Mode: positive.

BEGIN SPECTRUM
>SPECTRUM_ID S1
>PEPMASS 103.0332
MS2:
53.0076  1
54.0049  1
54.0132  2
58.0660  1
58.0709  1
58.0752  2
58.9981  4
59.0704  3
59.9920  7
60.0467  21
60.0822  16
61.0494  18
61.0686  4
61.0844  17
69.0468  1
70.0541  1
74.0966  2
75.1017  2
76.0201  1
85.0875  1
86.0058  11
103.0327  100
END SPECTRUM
Neutral losses: NH3 to 86.0058. Retention 11.2 min.

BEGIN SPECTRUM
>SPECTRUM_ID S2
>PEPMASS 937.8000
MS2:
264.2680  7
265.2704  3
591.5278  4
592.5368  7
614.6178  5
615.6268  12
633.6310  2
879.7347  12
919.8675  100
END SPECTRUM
Best ion formula, uncertain: C60H106NO6+. The selected precursor is its M+1 isotope peak. Retention 10.5 min.

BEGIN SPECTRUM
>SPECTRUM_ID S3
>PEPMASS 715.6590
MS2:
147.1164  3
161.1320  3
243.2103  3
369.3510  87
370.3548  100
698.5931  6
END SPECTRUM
Tentative formulas, best first: C42H87N2O6+ 0.11. Retention 10.6 min.

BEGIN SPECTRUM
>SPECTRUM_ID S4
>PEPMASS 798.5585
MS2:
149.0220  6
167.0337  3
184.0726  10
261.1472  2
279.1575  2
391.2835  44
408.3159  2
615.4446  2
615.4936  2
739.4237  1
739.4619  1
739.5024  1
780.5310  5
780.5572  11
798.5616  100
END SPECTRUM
Likely formula C44H80NO9P ([M+H]+, ion C44H81NO9P+). A better scan would help confirm this. Confidence 0.73. Retention 5.3 min.
Peak assignments: 167.0337: C8H7O4+; 184.0726: C5H15NO4P+; 279.1575: C16H23O4+; 391.2835: C24H39O4+; 780.5310: C44H77O9P+•; 780.5572: C44H79NO8P+ loss of H2O; 798.5616: precursor

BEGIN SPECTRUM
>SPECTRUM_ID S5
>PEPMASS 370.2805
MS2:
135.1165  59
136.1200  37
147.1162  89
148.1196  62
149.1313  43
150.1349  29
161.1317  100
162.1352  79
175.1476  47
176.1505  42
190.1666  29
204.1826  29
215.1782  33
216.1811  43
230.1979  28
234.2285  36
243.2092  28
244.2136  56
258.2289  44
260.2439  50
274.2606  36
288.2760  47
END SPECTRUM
Low-mass fragments fit 161.1317 C12H17+, 147.1162 C11H15+, 135.1165 C10H15+. Retention 10.6 min.

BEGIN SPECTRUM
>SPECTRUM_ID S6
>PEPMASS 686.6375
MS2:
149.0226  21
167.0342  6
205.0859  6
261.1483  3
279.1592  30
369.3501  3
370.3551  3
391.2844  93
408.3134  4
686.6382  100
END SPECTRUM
Ion formula C43H85NNaO3+; adduct and structure open. Another ion of the same compound would help confirm this. Retention 9.2 min.

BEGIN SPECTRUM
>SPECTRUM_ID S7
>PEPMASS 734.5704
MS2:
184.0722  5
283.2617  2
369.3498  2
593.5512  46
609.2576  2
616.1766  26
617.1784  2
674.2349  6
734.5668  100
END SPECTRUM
Best ion formula, uncertain: C40H81NO8P+. Likely class: Glycerophospholipids. A better scan would help confirm this. Confidence 0.81. Retention 7.6 min.
Peak assignments: 184.0722: C5H15NO4P+; 593.5512: C38H73O4+; 734.5668: precursor

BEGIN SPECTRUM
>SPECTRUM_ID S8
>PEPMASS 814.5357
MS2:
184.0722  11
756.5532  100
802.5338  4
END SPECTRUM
Best ion formula, uncertain: C45H78NNaO8P+. This spectrum alone may not be enough to confirm it. Retention 5.7 min.

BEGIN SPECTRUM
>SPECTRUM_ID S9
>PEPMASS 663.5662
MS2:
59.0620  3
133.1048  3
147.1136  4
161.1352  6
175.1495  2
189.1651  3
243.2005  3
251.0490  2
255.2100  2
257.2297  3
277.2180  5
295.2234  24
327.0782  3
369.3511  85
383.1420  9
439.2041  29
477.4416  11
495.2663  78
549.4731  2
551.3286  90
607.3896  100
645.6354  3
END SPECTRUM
Best ion formula, uncertain: C45H75O3+. A better scan would help confirm this. Retention 8.6 min.

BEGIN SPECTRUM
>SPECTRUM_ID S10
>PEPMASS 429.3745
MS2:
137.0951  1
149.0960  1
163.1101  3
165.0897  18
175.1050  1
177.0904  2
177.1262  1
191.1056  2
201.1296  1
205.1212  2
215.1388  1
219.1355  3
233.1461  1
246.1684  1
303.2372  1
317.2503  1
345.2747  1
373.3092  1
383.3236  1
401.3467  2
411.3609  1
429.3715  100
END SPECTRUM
Best ion formula, uncertain: C29H49O2+. Confidence 0.77. Retention 8.5 min.
Peak assignments: 137.0951: C9H13O+; 149.0960: C10H13O+; 165.0897: C10H13O2+; 177.0904: C11H13O2+; 177.1262: C12H17O+; 191.1056: C12H15O2+; 205.1212: C13H17O2+; 373.3092: C25H41O2+ loss of C4H8; 411.3609: C29H47O+ loss of H2O; 429.3715: precursor

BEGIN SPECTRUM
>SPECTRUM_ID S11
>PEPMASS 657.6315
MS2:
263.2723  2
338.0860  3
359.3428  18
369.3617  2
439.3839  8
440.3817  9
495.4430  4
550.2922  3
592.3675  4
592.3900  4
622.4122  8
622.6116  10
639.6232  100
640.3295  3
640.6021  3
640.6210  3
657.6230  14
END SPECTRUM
Neutral losses: H2O to 639.6232. Tentative formulas, best first: C41H86O3P+ 0.11. Retention 9.3 min.

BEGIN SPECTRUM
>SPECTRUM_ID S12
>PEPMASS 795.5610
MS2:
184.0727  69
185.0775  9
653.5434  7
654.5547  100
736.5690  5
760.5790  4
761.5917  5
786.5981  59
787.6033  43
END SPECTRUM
Likely formula C44H76NO8P ([M+NH4]+, ion C44H80N2O8P+). Confidence 0.72. Retention 7.0 min.
Peak assignments: 184.0727: C5H15NO4P+; 654.5547: C39H77NO4P+

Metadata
Run type: pooled QC
Title: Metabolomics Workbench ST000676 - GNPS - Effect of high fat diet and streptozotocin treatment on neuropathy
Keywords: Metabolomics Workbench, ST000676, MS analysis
